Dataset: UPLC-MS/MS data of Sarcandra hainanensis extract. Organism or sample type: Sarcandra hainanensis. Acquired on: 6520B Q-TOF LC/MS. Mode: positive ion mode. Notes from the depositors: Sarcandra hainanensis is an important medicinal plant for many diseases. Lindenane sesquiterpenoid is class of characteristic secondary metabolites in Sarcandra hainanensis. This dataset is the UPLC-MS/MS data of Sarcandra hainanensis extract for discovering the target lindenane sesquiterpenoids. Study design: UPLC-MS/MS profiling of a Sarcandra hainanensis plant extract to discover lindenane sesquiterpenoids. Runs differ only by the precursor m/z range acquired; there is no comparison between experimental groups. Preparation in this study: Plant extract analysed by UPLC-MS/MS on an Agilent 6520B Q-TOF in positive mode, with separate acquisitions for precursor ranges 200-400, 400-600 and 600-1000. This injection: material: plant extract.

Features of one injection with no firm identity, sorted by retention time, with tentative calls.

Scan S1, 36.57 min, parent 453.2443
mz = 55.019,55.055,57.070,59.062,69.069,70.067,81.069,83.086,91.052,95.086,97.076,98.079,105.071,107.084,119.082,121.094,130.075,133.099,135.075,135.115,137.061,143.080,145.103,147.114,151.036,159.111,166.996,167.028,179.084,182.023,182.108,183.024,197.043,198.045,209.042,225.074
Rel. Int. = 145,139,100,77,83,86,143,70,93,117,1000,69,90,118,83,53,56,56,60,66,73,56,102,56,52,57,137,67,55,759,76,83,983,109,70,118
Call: Fragments with one fitting formula: 97.076 C5H9N2+, 95.086 C7H11+, 81.069 C6H9+, 57.070 C4H9+, 55.019 C3H3O+.

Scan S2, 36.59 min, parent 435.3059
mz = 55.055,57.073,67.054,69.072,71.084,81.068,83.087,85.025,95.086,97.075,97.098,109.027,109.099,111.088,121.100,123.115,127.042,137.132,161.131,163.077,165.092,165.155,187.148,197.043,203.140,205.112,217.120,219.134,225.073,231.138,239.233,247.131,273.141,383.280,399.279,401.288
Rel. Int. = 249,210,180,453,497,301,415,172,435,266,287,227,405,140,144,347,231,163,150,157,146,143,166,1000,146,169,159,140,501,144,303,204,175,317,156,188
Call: Fragments with one fitting formula: 137.132 C10H17+, 95.086 C7H11+, 67.054 C5H7+.

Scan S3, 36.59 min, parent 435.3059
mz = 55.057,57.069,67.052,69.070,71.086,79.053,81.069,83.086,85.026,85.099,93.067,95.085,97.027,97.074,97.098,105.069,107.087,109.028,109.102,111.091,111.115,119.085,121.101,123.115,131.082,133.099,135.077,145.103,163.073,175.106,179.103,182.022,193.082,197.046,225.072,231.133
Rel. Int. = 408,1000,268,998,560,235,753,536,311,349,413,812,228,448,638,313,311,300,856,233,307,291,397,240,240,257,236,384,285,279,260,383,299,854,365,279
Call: Fragments with one fitting formula: 109.102 C8H13+, 95.085 C7H11+, 81.069 C6H9+, 69.070 C5H9+, 57.069 C4H9+.

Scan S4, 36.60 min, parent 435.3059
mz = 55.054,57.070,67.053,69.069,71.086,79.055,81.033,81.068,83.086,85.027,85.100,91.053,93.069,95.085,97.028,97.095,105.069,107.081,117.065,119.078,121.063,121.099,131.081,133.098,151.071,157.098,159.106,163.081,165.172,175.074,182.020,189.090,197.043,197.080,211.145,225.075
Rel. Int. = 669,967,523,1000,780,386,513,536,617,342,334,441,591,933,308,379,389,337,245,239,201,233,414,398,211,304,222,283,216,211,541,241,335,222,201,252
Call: Candidate ion formulas, none certain: C24H44NaO5+, score 0.14; C21H43N2O7+, score 0.08. Fragments with one fitting formula: 95.085 C7H11+, 71.086 C5H11+, 69.069 C5H9+, 57.070 C4H9+, 55.054 C4H7+.

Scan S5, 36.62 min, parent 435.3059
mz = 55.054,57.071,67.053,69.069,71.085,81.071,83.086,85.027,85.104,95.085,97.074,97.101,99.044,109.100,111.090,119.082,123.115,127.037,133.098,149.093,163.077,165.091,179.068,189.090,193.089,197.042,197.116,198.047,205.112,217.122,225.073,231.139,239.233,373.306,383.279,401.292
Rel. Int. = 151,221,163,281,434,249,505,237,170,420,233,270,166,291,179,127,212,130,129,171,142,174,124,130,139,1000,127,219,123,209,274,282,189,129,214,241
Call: Fragments with one fitting formula: 97.101 C7H13+, 95.085 C7H11+, 83.086 C6H11+, 71.085 C5H11+, 69.069 C5H9+.

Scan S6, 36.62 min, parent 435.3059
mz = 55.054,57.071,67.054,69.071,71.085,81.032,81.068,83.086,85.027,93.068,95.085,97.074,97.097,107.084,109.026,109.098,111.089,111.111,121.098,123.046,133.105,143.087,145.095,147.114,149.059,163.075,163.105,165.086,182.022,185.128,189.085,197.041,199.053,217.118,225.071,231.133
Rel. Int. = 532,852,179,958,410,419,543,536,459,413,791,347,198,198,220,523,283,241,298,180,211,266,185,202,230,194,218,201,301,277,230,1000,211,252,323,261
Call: Fragments with one fitting formula: 95.085 C7H11+, 83.086 C6H11+, 71.085 C5H11+, 67.054 C5H7+, 55.054 C4H7+.

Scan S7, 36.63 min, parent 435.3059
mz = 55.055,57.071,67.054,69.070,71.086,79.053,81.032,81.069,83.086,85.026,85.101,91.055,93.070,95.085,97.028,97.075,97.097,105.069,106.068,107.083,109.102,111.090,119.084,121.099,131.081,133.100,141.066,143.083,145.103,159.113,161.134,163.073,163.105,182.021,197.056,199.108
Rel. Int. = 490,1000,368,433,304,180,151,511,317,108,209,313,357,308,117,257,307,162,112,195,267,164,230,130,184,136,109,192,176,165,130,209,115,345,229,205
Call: Fragments with one fitting formula: 93.070 C7H9+, 83.086 C6H11+, 69.070 C5H9+, 67.054 C5H7+, 57.071 C4H9+.

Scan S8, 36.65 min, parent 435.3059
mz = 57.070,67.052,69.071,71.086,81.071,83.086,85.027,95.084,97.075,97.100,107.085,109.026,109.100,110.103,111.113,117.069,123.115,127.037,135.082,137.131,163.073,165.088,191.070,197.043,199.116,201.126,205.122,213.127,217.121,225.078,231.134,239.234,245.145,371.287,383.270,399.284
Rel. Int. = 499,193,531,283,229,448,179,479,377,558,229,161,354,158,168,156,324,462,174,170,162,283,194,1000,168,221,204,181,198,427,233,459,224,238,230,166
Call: Mass differences fit 2 H2O to 399.284. Fragments with one fitting formula: 107.085 C8H11+, 97.100 C7H13+, 83.086 C6H11+, 71.086 C5H11+, 57.070 C4H9+.

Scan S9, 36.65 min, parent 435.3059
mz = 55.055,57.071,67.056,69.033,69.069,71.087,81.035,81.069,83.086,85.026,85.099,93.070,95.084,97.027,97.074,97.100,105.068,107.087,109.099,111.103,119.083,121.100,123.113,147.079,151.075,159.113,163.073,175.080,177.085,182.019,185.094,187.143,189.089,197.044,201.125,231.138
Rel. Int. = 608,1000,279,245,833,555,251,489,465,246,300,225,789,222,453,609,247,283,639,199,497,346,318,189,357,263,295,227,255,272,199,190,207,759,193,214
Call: Candidate ion formulas, none certain: C24H44NaO5+, score 0.13. Fragments with one fitting formula: 97.100 C7H13+, 83.086 C6H11+, 69.069 C5H9+, 57.071 C4H9+, 55.055 C4H7+.

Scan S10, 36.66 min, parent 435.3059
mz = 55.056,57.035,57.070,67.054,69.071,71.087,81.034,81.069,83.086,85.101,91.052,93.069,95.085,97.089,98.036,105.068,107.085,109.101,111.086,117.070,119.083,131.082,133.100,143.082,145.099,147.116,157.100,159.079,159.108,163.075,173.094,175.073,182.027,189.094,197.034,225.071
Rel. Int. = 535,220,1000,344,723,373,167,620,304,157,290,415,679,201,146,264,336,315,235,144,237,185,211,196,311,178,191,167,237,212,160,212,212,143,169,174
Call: Fragments with one fitting formula: 95.085 C7H11+, 93.069 C7H9+, 81.069 C6H9+, 67.054 C5H7+, 57.070 C4H9+.

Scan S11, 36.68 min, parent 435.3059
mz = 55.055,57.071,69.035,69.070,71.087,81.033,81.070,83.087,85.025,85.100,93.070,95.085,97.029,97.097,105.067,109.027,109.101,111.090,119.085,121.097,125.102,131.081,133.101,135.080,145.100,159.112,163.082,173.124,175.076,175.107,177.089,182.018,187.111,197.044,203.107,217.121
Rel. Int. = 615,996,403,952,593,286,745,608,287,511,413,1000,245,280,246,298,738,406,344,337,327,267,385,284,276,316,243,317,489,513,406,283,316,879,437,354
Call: Fragments with one fitting formula: 109.101 C8H13+, 95.085 C7H11+, 81.070 C6H9+, 69.070 C5H9+, 55.055 C4H7+.

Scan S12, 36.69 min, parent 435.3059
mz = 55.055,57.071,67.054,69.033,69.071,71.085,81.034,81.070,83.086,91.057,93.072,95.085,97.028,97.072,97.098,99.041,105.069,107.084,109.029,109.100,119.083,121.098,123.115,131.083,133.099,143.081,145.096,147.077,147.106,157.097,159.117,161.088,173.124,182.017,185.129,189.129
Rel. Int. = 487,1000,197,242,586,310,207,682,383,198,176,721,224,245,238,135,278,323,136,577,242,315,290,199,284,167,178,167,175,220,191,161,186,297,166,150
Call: Candidate ion formulas, none certain: C24H44NaO5+, score 0.13. Fragments with one fitting formula: 95.085 C7H11+, 83.086 C6H11+, 81.070 C6H9+, 57.071 C4H9+, 55.055 C4H7+.

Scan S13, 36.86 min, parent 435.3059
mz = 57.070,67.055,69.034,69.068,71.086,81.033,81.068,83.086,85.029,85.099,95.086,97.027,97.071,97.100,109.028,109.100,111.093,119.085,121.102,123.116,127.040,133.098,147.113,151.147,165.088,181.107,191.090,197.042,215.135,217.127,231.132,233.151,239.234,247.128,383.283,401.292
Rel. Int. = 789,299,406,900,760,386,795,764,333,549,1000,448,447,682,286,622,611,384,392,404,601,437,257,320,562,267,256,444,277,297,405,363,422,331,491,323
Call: Candidate ion formulas, none certain: C24H44NaO5+, score 0.29. Fragments with one fitting formula: 95.086 C7H11+, 83.086 C6H11+, 71.086 C5H11+, 69.068 C5H9+, 57.070 C4H9+.

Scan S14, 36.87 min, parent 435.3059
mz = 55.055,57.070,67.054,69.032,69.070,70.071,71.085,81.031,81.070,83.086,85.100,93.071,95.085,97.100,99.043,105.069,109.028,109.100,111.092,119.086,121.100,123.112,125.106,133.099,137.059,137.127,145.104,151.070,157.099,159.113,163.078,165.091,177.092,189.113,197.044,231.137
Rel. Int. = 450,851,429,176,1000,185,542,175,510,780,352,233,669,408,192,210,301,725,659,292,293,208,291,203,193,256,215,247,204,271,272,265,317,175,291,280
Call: Candidate ion formulas, none certain: C26H43O5+, score 0.16. Fragments with one fitting formula: 109.100 C8H13+, 95.085 C7H11+, 83.086 C6H11+, 69.070 C5H9+, 57.070 C4H9+.

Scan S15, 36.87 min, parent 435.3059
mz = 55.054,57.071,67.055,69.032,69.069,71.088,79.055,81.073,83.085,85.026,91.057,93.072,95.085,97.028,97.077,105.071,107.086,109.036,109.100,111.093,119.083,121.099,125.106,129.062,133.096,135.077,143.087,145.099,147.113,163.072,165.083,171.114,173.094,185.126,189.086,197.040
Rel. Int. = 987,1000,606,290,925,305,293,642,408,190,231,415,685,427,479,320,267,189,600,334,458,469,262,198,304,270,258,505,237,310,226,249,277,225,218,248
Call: Fragments with one fitting formula: 95.085 C7H11+, 69.069 C5H9+, 67.055 C5H7+, 57.071 C4H9+, 55.054 C4H7+.
